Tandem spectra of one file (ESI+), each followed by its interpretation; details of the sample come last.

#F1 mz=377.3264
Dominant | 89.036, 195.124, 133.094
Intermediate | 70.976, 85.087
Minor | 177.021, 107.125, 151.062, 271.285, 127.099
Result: Composition C21H45O5+; not identified further. A better scan would help confirm this. Some main peaks are unassigned, so the spectrum may be mixed. Eluted at 3.0 min.

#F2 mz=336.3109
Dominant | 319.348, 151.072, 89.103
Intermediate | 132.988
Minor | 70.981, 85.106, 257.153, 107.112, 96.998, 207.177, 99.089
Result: Composition C18H42NO4+; not identified further. A better scan would help confirm this. Some main peaks are unassigned, so the spectrum may be mixed. Eluted at 3.0 min.

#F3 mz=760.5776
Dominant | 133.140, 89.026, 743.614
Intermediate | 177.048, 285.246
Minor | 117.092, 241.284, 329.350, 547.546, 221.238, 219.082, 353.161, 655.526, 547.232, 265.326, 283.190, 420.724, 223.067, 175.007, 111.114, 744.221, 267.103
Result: Composition C38H82NO13+; not identified further. A better scan would help confirm this. Eluted at 3.1 min.

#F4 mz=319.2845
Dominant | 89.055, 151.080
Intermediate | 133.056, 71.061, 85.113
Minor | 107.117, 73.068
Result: Composition C18H39O4+; not identified further. This ion alone may not settle the call. Some main peaks are unassigned, so the spectrum may be mixed. Eluted at 3.1 min.

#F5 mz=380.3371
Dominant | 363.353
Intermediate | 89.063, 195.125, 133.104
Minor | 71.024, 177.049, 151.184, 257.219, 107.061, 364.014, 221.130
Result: Composition C20H46NO5+; not identified further. A better scan would help confirm this. Some main peaks are unassigned, so the spectrum may be mixed. Eluted at 3.1 min.

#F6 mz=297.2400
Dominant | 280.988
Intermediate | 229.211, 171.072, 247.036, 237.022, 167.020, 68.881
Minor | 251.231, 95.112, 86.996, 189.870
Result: Composition C16H34NaO3+; not identified further. This ion alone may not settle the call. Eluted at 3.1 min.

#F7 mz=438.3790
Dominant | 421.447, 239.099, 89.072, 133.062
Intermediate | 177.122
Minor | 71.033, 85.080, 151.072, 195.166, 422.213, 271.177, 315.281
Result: Composition C23H52NO6+; not identified further. A better scan would help confirm this. Some main peaks are unassigned, so the spectrum may be mixed. Eluted at 3.1 min.

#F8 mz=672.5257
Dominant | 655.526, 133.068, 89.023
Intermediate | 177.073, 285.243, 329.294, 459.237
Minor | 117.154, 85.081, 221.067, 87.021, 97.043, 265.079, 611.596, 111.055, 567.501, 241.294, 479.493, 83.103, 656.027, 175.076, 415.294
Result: Composition C34H74NO11+; not identified further. A better scan would help confirm this. Eluted at 3.1 min.

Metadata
Species: Komagataella phaffii
Mass spectrometer: Orbitrap ID-X
Preparation in this study: Reverse phase Acquity HSS T3 column (2.1x150 mm, 1.8 um), ACN/water and IPA/ACN with ammonium formate and formic acid, 23 min gradient; Orbitrap ID-X, positive mode, MSn with ion trap MS3.
Material: yeast cells
Method: reverse phase, positive mode, MSn (MS3) on Orbitrap ID-X
Project: Komagataella phaffii lipids RP IDX
